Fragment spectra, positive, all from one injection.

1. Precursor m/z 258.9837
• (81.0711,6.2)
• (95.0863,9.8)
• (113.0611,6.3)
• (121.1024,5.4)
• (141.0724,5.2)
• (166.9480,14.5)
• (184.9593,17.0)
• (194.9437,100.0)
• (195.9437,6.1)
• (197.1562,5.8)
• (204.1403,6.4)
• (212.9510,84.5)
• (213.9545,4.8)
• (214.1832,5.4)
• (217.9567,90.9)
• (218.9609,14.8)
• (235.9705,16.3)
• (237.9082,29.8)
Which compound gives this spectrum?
Likely inorganic or metal-containing ion. Retention 176 s.

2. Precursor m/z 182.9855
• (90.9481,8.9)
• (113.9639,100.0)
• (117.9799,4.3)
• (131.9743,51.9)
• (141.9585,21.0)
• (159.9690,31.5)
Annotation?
Likely inorganic or metal-containing ion. Retention 177 s.

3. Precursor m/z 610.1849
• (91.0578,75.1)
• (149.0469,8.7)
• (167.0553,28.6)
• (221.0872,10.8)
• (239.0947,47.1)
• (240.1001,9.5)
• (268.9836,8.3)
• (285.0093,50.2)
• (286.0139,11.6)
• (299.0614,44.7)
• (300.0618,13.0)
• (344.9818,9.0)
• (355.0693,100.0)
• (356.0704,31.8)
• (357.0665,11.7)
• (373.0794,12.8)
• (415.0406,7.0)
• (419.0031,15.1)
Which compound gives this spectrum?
Likely siloxane background ion. Retention 177 s.

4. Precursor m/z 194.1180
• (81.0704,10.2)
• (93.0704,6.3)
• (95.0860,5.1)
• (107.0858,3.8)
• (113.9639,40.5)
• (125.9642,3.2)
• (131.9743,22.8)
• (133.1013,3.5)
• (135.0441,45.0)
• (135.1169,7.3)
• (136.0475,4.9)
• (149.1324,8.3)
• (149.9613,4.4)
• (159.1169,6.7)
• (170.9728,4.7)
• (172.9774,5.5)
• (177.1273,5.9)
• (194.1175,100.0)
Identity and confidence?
Precursor loses C3H9N to 135.0441. Tentative composition C11H16NO2+. A better scan would help confirm this. Retention 177 s.

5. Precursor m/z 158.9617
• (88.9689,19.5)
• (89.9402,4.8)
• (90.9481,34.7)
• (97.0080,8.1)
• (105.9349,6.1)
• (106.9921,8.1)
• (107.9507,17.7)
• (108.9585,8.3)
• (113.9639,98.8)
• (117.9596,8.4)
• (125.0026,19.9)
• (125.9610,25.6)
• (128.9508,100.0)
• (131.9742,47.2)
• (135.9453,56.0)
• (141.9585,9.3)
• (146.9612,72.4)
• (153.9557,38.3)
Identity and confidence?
Likely inorganic or metal-containing ion. Retention 177 s.

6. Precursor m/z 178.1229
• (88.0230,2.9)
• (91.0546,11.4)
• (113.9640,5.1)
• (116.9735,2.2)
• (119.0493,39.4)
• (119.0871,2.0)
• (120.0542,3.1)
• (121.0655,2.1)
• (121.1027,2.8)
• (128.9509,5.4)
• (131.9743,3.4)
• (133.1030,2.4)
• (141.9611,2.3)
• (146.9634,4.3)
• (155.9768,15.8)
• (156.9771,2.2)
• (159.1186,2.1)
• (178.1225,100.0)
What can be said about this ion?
Precursor loses C3H9N to 119.0493. The ion is C11H16NO+. A better scan would help confirm this. Retention 179 s.

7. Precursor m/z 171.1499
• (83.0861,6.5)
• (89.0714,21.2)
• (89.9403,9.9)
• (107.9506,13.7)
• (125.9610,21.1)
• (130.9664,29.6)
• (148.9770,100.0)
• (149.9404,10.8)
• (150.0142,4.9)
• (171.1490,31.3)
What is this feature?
The ion is C9H19N2O+. A better scan would help confirm this. Much of the strong signal is not assigned to this ion. Retention 179 s.

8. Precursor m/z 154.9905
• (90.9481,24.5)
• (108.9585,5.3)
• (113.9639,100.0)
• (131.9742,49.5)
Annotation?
Likely inorganic or metal-containing ion. Retention 180 s.

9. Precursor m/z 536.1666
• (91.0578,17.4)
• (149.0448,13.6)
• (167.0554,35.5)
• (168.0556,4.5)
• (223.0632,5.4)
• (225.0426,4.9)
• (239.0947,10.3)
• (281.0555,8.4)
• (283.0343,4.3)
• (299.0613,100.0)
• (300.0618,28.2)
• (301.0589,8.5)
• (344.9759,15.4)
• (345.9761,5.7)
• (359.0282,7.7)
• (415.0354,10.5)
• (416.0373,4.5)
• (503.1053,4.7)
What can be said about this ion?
Likely siloxane background ion. Retention 180 s.

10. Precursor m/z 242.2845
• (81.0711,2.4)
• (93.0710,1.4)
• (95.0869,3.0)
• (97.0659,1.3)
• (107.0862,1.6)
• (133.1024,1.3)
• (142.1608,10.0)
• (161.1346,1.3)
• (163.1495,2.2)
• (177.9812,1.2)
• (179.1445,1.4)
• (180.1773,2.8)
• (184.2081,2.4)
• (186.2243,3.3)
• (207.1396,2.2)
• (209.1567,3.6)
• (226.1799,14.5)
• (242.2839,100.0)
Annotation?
No confident formula. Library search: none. Retention 180 s.

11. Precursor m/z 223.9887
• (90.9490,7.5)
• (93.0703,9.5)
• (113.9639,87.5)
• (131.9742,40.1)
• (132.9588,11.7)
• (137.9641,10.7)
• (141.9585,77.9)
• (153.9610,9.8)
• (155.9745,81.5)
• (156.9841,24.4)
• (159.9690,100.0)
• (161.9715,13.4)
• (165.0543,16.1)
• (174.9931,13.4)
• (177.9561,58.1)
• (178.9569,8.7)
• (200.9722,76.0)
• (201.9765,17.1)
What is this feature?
Likely inorganic or metal-containing ion. Retention 180 s.

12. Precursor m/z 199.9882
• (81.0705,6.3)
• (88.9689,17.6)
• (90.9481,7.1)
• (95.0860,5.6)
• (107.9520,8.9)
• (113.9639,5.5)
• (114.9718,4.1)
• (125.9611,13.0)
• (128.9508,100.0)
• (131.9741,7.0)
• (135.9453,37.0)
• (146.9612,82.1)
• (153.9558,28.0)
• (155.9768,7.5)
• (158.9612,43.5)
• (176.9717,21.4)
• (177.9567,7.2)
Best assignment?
Likely inorganic or metal-containing ion. Retention 181 s.

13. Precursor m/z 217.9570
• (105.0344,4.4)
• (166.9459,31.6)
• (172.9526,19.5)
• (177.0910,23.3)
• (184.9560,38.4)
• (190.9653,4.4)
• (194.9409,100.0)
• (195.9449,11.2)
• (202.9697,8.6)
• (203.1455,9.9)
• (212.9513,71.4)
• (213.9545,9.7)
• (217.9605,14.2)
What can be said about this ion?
Likely inorganic or metal-containing ion. Retention 181 s.

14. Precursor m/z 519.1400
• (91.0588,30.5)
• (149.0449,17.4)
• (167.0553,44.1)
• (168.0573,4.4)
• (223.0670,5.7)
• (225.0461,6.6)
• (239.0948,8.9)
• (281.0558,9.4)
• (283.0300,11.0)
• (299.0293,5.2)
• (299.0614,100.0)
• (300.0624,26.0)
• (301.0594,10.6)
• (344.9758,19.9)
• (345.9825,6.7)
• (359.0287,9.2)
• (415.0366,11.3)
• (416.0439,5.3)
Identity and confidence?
Likely siloxane background ion. Retention 181 s.

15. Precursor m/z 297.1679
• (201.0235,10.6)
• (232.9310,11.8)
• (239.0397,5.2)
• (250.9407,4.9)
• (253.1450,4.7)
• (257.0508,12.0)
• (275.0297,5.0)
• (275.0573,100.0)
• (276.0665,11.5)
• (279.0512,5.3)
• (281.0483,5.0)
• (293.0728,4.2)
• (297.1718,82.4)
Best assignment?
Tentative composition C16H25O5+. Another ion of the same compound would help confirm this. Much of the strong signal is not assigned to this ion. Retention 181 s.

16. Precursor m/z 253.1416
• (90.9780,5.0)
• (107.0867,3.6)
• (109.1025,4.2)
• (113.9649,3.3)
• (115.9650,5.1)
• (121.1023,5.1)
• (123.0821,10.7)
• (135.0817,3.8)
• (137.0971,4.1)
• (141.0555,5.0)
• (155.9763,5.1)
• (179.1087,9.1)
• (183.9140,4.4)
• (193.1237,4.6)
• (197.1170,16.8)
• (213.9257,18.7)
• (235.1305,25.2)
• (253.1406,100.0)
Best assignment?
Precursor loses H2O to 235.1305. Tentative composition C12H22NaO4+. The call may need more than this one scan. Retention 182 s.

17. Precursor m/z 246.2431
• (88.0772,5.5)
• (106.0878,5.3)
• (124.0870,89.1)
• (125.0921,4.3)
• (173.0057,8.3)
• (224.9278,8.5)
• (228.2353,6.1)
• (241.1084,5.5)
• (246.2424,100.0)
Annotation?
Tentative composition C14H32NO2+. A better scan would help confirm this. Retention 182 s.

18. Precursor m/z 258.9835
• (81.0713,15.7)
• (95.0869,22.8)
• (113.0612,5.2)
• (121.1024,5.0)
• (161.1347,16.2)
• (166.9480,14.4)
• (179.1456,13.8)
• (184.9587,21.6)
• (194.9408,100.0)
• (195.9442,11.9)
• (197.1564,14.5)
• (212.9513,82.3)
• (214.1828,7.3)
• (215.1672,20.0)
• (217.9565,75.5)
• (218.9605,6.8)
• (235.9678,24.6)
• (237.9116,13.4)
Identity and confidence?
Likely inorganic or metal-containing ion. Retention 182 s.

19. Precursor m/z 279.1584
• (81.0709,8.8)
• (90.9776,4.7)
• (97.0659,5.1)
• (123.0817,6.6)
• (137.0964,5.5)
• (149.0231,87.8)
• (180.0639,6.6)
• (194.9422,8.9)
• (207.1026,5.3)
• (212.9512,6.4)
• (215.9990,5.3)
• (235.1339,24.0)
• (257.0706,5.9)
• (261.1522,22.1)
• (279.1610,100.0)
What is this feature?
C16H23O4+; most likely C16H22O4 as [M+H]+. No structure assigned. Retention 182 s.
Ranked candidates for C16H22O4 [M+H]+: 0.17 Dibutyl phthalate, CCCCOC(=O)c1ccccc1C(=O)OCCCC; 0.04 Octyl hydrogen phthalate, CCCCCCCCOC(=O)c1ccccc1C(=O)O; 0.79 none of these

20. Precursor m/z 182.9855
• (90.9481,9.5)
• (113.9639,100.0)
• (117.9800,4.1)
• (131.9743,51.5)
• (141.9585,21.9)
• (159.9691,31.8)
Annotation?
Likely inorganic or metal-containing ion. Retention 183 s.

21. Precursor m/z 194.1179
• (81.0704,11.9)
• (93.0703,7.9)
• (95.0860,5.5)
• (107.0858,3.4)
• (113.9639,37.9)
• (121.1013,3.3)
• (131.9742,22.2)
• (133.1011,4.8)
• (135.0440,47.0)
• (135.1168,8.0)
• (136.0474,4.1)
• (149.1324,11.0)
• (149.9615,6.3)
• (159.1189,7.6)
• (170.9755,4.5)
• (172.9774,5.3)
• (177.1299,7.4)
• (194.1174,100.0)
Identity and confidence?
Precursor loses C3H9N to 135.0440. The ion is C11H16NO2+. A better scan would help confirm this. Retention 183 s.

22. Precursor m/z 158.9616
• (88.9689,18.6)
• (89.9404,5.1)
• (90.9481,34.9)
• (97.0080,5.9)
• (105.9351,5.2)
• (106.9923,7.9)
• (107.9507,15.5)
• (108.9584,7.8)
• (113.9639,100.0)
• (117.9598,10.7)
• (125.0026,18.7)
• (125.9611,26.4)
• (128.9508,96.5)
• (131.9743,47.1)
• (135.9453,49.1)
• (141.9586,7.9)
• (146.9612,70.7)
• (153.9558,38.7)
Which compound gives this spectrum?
Likely inorganic or metal-containing ion. Retention 183 s.

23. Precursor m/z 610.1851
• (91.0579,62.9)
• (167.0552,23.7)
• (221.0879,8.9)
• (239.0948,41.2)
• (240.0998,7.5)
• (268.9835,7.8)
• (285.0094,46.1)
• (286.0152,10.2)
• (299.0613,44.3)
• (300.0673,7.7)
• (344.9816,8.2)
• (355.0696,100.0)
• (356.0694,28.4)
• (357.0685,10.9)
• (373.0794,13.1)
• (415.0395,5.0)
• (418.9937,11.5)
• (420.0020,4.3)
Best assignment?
Likely siloxane background ion. Retention 183 s.

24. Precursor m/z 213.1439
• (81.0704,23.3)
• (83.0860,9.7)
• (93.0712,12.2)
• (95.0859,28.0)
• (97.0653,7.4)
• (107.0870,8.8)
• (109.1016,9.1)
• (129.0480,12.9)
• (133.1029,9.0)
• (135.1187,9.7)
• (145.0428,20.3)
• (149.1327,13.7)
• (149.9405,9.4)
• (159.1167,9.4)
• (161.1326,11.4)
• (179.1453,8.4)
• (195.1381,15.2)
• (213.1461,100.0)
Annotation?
Small ions: 149.1327 C11H17+, 109.1016 C8H13+, 95.0859 C7H11+, 83.0860 C6H11+, 81.0704 C6H9+. No confident formula. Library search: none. Retention 183 s.

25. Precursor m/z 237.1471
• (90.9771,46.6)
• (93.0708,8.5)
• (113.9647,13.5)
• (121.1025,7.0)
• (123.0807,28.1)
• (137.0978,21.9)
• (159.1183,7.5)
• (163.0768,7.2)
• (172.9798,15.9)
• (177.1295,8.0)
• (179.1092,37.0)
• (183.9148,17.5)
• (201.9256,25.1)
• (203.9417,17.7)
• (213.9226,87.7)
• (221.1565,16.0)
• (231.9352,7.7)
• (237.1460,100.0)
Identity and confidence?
Small ions: 123.0807 C8H11O+. No confident formula. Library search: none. Retention 184 s.

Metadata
MS platform: Q Exactive
Sample: run type: blank
Data set: MS Human Habitat Group 4
